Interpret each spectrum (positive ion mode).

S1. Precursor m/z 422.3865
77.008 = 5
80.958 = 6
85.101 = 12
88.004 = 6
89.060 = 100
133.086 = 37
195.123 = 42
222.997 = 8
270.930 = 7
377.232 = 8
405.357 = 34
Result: [M+NH4]+ of C23H48O5; a weak lead is 2-[2-[2-(2-pentadecoxyethoxy)ethoxy]ethoxy]ethanol, CCCCCCCCCCCCCCCOCCOCCOCCOCCO or something close to it. Class: Organooxygen compounds. RT = 349 s.
Possible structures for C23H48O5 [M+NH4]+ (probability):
  2-[2-[2-(2-pentadecoxyethoxy)ethoxy]ethoxy]ethanol, CCCCCCCCCCCCCCCOCCOCCOCCOCCO: 68%
  other: 32%
Annotated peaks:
  85.101: C6H13+
  195.123: C8H19O5+
  405.357: C23H49O5+

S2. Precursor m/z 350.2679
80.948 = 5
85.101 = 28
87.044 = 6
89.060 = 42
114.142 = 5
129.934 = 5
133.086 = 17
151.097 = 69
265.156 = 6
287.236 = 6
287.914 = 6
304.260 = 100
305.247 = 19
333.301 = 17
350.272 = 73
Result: Mass differences fit CH3NO to 305.247. RT = 328 s

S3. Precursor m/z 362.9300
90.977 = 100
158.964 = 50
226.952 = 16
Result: Reads as salt cluster ion (C2H9O10SNa6+). RT = 376 s

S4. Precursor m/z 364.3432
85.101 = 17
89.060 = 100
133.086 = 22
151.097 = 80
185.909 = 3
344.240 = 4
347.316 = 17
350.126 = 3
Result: [M+NH4]+ of C20H42O4; a weak lead is 2-[2-(2-tetradecoxyethoxy)ethoxy]ethanol, CCCCCCCCCCCCCCOCCOCCOCCO or something close to it. Class: Organooxygen compounds. RT = 343 s.
Possible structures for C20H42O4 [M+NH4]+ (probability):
  2-[2-(2-tetradecoxyethoxy)ethoxy]ethanol, CCCCCCCCCCCCCCOCCOCCOCCO: 61%
  other: 39%
Annotated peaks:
  85.101: C6H13+
  151.097: C6H15O4+
  347.316: C20H43O4+

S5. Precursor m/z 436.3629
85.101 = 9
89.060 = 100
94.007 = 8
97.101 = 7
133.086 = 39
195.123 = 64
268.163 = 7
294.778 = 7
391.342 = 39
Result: Likely formula C23H46O6 ([M+NH4]+, ion C23H50NO6+). Class: Carboxylic acids and derivatives. RT = 348 s.
Possible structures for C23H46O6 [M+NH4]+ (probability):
  CCCCCCCCCCCCCCOCCOCCOCCOCCOC=O (in silico): 14%
  other: 86%
Annotated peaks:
  85.101: C6H13+
  97.101: C7H13+
  195.123: C8H19O5+
  391.342: C22H47O5+

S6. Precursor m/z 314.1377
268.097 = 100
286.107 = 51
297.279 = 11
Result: Likely Coumarin 314, CCOC(=O)c1cc2cc3c4c(c2oc1=O)CCCN4CCC3 (C18H19NO4, [M+H]+). Class: Coumarins and derivatives. RT = 338 s.
Possible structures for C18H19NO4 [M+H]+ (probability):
  Coumarin 314, CCOC(=O)c1cc2cc3c4c(c2oc1=O)CCCN4CCC3: 89%
  other: 11%
Annotated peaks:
  268.097: C16H14NO3+
  286.107: C16H16NO4+

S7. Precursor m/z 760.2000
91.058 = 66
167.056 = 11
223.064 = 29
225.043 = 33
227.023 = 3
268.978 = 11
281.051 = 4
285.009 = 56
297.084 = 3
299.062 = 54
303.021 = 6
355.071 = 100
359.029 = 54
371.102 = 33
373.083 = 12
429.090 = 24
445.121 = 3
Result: Reads as siloxane background ion. RT = 351 s

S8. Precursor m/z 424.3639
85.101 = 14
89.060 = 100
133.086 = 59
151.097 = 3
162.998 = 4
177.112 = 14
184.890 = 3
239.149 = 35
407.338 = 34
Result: [M+NH4]+ of C22H46O6; probably Laureth-5, CCCCCCCCCCCCOCCOCCOCCOCCOCCO or a near isomer. Class: Organooxygen compounds. RT = 329 s.
Possible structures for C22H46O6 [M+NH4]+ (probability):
  Laureth-5, CCCCCCCCCCCCOCCOCCOCCOCCOCCO: 81%
  other: 19%
Annotated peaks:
  85.101: C6H13+
  239.149: C10H23O6+
  407.338: C22H47O6+

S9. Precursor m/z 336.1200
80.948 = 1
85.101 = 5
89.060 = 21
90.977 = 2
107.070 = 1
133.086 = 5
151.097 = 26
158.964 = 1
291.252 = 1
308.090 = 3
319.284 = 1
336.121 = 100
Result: Best ion formula, uncertain: C18H19NNaO4+. RT = 328 s.
Annotated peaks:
  85.101: C6H13+
  308.090: C16H15NNaO4+
  336.121: C18H19NNaO4+ (precursor)

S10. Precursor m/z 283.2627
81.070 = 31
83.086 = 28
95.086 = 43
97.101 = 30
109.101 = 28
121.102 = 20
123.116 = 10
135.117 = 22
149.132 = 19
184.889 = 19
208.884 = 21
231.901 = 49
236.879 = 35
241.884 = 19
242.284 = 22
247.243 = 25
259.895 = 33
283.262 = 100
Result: Ion formula C18H35O2+; adduct and structure open. RT = 334 s.
Annotated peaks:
  81.070: C6H9+
  83.086: C6H11+
  95.086: C7H11+
  97.101: C7H13+
  109.101: C8H13+
  121.102: C9H13+
  123.116: C9H15+
  135.117: C10H15+
  149.132: C11H17+
  247.243: C18H31+
  283.262: C18H35O2+ (precursor)

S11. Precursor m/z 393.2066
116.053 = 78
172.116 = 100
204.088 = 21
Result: Likely formula C18H36N2OS3 ([M+H]+, ion C18H37N2OS3+). RT = 346 s.
Possible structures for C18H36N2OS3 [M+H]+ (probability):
  CCCCN(CCCC)C(=O)SSC(=S)N(CCCC)CCCC (in silico): 10%
  CCCCN(CCCC)C(=S)S(=O)C(=S)N(CCCC)CCCC (in silico): 5%
  other: 85%
Annotated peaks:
  116.053: C5H10NS+
  172.116: C9H18NS+
  204.088: C9H18NS2+

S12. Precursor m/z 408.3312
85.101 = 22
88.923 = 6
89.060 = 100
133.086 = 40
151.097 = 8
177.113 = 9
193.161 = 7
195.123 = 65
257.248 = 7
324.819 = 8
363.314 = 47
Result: [M+NH4]+ of C21H42O6; a weak lead is 2-[2-[2-(2-dodecoxyethoxy)ethoxy]ethoxy]ethyl formate, CCCCCCCCCCCCOCCOCCOCCOCCOC=O or something close to it. Class: Carboxylic acids and derivatives. RT = 339 s.
Possible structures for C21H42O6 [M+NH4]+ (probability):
  2-[2-[2-(2-dodecoxyethoxy)ethoxy]ethoxy]ethyl formate, CCCCCCCCCCCCOCCOCCOCCOCCOC=O: 56%
  other: 44%
Annotated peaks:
  85.101: C6H13+
  151.097: C6H15O4+
  195.123: C8H19O5+
  257.248: C16H33O2+

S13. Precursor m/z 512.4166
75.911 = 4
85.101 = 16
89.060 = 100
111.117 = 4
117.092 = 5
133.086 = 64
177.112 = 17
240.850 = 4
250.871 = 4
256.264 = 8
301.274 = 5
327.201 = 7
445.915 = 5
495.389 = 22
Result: [M+NH4]+ of C26H54O8; a weak lead is Dodecylheptaglycol, CCCCCCCCCCCCOCCOCCOCCOCCOCCOCCOCCO or something close to it. Class: Organooxygen compounds. RT = 328 s.
Possible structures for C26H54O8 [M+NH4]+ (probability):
  Dodecylheptaglycol, CCCCCCCCCCCCOCCOCCOCCOCCOCCOCCOCCO: 69%
  other: 31%
Annotated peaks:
  85.101: C6H13+
  89.060: C4H9O2+
  111.117: C8H15+
  117.092: C6H13O2+
  133.086: C6H13O3+
  177.112: C8H17O4+
  256.264: C16H34NO+
  327.201: C14H31O8+
  495.389: C26H55O8+

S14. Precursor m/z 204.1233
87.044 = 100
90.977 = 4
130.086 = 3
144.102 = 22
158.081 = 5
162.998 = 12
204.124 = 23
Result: Best ion formula, uncertain: C9H18NO4+. RT = 363 s.
Annotated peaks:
  87.044: C4H7O2+
  144.102: C7H14NO2+
  158.081: C7H12NO3+
  204.124: C9H18NO4+ (precursor)

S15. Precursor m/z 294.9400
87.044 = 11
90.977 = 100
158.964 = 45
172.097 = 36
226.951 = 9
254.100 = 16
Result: Reads as inorganic or metal-containing ion. RT = 371 s

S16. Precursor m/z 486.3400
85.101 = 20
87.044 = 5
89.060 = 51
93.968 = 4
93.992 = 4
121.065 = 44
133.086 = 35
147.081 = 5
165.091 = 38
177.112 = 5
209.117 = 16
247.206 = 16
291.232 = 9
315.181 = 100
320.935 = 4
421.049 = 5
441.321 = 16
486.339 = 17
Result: Likely formula C26H44O7 ([M+NH4]+, ion C26H48NO7+). RT = 333 s.
Possible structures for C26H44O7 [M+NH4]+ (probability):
  CCCCCCCCCc1ccc(OCCOCCOCCOCCOCCC(=O)O)cc1: 13%
  other: 87%
Annotated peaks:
  85.101: C6H13+
  87.044: C4H7O2+
  121.065: C8H9O+
  147.081: C10H11O+
  165.091: C10H13O2+
  209.117: C12H17O3+
  247.206: C17H27O+
  291.232: C19H31O2+
  315.181: C16H27O6+
  441.321: C25H45O6+
  486.339: C26H48NO7+ (precursor)

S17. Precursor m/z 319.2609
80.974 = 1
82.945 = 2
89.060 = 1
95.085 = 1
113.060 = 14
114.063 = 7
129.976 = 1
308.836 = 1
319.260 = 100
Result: Best ion formula, uncertain: C19H36NaO2+. Another ion of the same compound would help confirm this. RT = 338 s.
Annotated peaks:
  95.085: C7H11+
  113.060: C6H9O2+
  319.260: C19H36NaO2+ (precursor)

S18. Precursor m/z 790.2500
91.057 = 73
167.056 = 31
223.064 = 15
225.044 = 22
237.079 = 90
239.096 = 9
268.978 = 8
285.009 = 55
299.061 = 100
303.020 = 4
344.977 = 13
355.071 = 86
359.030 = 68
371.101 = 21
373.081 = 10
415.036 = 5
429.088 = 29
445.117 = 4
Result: Reads as siloxane background ion. RT = 352 s

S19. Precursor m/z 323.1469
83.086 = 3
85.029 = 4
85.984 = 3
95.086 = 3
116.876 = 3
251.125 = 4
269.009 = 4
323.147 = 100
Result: Best ion formula, uncertain: C15H24NaO6+. RT = 357 s.
Annotated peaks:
  83.086: C6H11+
  85.029: C4H5O2+
  95.086: C7H11+
  251.125: C12H20NaO4+
  323.147: C15H24NaO6+ (precursor)

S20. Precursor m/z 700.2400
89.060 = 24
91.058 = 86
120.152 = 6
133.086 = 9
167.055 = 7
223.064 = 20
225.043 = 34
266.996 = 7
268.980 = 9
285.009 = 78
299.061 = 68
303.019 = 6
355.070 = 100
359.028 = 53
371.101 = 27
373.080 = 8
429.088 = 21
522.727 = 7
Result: Reads as siloxane background ion. RT = 352 s

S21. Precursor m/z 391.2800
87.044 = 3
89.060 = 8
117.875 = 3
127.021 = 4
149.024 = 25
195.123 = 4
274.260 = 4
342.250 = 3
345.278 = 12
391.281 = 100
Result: No annotation. RT = 340 s

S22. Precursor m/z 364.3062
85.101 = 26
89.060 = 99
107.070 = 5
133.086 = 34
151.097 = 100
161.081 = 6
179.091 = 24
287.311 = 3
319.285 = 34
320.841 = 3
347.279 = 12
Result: [M+NH4]+ of C19H38O5; a weak lead is 2-[2-(2-dodecoxyethoxy)ethoxy]ethyl formate, CCCCCCCCCCCCOCCOCCOCCOC=O or something close to it. RT = 339 s.
Possible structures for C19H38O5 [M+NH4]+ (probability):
  2-[2-(2-dodecoxyethoxy)ethoxy]ethyl formate, CCCCCCCCCCCCOCCOCCOCCOC=O: 60%
  other: 40%
Annotated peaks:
  85.101: C6H13+
  107.070: C4H11O3+
  151.097: C6H15O4+
  161.081: C7H13O4+
  179.091: C7H15O5+
  319.285: C18H39O4+
  347.279: C19H39O5+

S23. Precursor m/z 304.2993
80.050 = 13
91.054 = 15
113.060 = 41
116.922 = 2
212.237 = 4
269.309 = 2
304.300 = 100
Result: Ion formula C21H38N+; adduct and structure open. RT = 378 s

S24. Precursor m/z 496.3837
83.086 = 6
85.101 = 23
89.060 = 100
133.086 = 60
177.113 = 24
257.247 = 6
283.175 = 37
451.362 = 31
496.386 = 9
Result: Likely formula C25H50O8 ([M+NH4]+, ion C25H54NO8+). Class: Carboxylic acids and derivatives. RT = 337 s.
Possible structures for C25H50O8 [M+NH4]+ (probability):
  CCCCCCCCCCCCOCCOCCOCCOCCOCCOCCOC=O (in silico): 16%
  other: 84%
Annotated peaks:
  83.086: C6H11+
  85.101: C6H13+
  89.060: C4H9O2+
  133.086: C6H13O3+
  177.113: C8H17O4+
  257.247: C16H33O2+
  283.175: C12H27O7+
  451.362: C24H51O7+
  496.386: C25H54NO8+ (precursor)

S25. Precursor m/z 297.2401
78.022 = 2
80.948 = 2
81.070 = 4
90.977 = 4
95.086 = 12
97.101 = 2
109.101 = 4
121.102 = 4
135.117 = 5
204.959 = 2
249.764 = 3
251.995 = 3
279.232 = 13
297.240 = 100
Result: Ranked ion formulas (unconfirmed): C16H34NaO3+ (63% of fragment height). RT = 330 s

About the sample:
MS platform: Q-Exactive
Preparation in this study: Q-Exactive LC-MS/MS with collision energy 15 or stepped; HPLC fractions of extract re-analysed.
Run type: pooled QC
Project: Methylobacter Natural Product Discovery
Repository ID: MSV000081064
